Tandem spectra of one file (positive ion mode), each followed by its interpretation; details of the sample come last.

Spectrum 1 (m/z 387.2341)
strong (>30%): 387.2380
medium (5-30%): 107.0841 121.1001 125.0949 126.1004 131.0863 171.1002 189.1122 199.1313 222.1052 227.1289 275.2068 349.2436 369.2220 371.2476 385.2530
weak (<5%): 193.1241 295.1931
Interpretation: Best ion formula, uncertain: C20H35O7+. This ion alone may not settle the call. Eluted at 247 s.

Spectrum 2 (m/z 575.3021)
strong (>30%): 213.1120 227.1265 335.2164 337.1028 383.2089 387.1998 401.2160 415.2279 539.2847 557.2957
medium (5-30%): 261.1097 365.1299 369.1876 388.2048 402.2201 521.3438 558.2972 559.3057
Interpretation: Best ion formula, uncertain: C28H47O12+. Eluted at 289 s.

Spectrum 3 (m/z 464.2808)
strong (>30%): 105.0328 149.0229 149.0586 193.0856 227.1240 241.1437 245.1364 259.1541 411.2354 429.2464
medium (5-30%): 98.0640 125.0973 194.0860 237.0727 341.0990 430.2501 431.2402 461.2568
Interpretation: Best ion formula, uncertain: C22H42NO9+. This ion alone may not settle the call. Eluted at 272 s.

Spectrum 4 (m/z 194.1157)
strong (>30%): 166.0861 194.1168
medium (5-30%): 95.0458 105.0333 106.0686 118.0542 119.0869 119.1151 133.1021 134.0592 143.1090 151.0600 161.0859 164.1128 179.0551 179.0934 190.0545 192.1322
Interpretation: Best ion formula, uncertain: C11H16NO2+. Eluted at 293 s.

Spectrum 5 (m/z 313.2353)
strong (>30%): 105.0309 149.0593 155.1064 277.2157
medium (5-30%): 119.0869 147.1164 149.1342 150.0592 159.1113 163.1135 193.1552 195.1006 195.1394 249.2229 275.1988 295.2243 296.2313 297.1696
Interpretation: Best ion formula, uncertain: C18H33O4+. A better scan would help confirm this. Eluted at 246 s.

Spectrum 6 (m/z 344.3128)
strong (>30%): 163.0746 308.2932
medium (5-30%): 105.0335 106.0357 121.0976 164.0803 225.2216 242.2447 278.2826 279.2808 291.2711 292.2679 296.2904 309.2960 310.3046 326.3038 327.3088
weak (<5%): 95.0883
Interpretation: C20H42NO3+; most likely C20H41NO3 as [M+H]+. No structure assigned. Eluted at 314 s.

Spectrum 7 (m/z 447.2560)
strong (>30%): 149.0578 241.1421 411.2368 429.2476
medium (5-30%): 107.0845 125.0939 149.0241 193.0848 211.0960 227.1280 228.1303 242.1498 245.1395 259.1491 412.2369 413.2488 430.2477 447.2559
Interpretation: Best ion formula, uncertain: C22H39O9+. Eluted at 272 s.

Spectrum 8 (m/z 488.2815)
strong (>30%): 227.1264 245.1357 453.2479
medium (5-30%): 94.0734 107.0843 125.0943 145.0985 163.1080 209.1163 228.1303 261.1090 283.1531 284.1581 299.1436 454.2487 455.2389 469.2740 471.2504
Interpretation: Best ion formula, uncertain: C24H42NO9+. Eluted at 282 s.

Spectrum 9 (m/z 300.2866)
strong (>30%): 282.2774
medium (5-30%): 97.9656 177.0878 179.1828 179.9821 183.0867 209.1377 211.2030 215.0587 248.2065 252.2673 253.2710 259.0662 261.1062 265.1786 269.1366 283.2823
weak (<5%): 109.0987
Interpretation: Best ion formula, uncertain: C18H38NO2+. Eluted at 319 s.

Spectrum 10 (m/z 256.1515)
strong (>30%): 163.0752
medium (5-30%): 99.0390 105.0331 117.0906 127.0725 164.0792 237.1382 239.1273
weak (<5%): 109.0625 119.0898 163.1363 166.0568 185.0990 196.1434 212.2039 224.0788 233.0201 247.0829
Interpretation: C13H22NO4+; most likely C13H18O4 as [M+NH4]+. No structure assigned. A better scan would help confirm this. Eluted at 245 s.

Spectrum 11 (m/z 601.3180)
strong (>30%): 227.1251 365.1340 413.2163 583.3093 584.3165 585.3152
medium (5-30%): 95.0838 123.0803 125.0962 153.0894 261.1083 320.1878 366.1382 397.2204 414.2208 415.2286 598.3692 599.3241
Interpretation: Best ion formula, uncertain: C30H49O12+. Eluted at 304 s.

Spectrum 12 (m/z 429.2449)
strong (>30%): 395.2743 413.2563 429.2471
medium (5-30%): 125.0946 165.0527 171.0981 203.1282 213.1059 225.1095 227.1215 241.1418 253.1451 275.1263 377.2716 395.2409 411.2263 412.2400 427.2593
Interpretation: Best ion formula, uncertain: C22H37O8+. This ion alone may not settle the call. Eluted at 272 s.

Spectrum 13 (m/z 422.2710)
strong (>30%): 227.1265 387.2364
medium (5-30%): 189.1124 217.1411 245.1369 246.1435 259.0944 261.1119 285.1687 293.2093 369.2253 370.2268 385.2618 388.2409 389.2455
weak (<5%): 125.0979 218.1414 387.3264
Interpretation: Best ion formula, uncertain: C21H38F2NO5+. A better scan would help confirm this. Eluted at 248 s.
Structure candidates for C21H34F2O5 [M+NH4]+, most likely first: cobiprostone, CCC(C)CC(F)(F)C1(O)CCC2C(CC(=O)C2CCCCCCC(=O)O)O1 (0.30); other (0.70)

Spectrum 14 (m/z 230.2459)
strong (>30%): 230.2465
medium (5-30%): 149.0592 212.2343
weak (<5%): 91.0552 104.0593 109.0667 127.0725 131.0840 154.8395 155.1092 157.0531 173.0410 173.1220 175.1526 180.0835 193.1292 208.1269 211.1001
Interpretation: Best ion formula, uncertain: C14H32NO+. A better scan would help confirm this. Eluted at 290 s.

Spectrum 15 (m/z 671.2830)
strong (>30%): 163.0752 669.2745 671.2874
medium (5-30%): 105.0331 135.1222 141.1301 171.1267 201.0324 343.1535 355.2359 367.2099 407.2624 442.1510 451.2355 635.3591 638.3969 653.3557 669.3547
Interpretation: Best ion formula, uncertain: C30H48NaO15+. This ion alone may not settle the call. Eluted at 287 s.

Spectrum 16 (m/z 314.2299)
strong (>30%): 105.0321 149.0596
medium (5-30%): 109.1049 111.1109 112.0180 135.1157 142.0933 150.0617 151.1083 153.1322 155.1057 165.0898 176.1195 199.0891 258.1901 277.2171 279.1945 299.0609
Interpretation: Best ion formula, uncertain: C17H32NO4+. A better scan would help confirm this. Eluted at 293 s.

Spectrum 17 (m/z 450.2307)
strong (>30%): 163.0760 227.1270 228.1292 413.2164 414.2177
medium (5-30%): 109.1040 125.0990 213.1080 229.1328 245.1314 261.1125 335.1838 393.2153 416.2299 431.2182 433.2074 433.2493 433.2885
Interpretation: Best ion formula, uncertain: C20H36NO10+. A better scan would help confirm this. Eluted at 243 s.

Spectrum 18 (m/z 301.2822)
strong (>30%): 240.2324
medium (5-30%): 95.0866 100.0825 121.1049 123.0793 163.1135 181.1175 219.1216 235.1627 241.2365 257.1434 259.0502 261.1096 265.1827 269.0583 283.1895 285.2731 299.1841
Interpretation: Composition C17H37N2O2+; not identified further. A better scan would help confirm this. Eluted at 274 s.

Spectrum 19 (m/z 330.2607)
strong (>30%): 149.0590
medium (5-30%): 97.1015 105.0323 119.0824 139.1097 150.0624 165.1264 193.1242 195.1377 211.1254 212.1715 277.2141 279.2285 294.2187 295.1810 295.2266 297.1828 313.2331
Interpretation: Best ion formula, uncertain: C18H36NO4+. A better scan would help confirm this. Eluted at 313 s.

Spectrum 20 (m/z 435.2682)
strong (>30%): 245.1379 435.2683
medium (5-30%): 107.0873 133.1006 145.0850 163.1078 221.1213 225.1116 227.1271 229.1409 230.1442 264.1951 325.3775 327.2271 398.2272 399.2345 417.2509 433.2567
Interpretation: Best ion formula, uncertain: C23H40NaO6+. This ion alone may not settle the call. Eluted at 271 s.

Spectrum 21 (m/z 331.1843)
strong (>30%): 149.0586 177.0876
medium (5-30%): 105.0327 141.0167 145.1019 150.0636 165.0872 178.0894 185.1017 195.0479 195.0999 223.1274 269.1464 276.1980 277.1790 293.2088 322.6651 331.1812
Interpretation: Best ion formula, uncertain: C18H28NaO4+. A better scan would help confirm this. Eluted at 255 s.

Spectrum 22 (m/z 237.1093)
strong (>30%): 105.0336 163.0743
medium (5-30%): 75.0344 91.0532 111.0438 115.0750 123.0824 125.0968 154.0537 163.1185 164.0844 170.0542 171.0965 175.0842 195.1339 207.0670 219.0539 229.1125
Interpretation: C13H17O4+; most likely C13H16O4 as [M+H]+. No structure assigned. Class: Benzene and substituted derivatives. A better scan would help confirm this. Eluted at 253 s.
Structure candidates for C13H16O4 [M+H]+, most likely first: 3-propanoyloxypropyl benzoate, CCC(=O)OCCCOC(=O)c1ccccc1 (0.09); CC(=O)COCC(C)OC(=O)c1ccccc1 (in silico) (0.04); other (0.87)

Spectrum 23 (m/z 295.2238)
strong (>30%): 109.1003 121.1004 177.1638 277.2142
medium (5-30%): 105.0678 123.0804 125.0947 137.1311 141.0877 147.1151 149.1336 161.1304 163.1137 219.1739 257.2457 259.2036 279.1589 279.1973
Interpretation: Best ion formula, uncertain: C18H31O3+. Eluted at 288 s.

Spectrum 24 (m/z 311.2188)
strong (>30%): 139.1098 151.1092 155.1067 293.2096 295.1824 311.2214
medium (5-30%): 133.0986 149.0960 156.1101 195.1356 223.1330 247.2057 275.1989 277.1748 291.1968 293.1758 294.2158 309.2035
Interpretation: Best ion formula, uncertain: C18H31O4+. A better scan would help confirm this. Eluted at 261 s.

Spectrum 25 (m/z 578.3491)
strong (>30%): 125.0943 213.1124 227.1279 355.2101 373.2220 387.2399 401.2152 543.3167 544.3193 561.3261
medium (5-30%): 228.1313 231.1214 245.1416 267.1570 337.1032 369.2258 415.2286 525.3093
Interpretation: Best ion formula, uncertain: C28H52NO11+. A better scan would help confirm this. Eluted at 294 s.

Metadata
Sample origin: Homo sapiens
Acquired on: maXis
Preparation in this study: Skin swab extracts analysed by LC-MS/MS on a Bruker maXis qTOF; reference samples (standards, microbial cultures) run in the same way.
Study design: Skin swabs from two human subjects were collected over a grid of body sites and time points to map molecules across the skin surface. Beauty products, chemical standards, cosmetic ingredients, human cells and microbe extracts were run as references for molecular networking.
Material: skin swab
Title: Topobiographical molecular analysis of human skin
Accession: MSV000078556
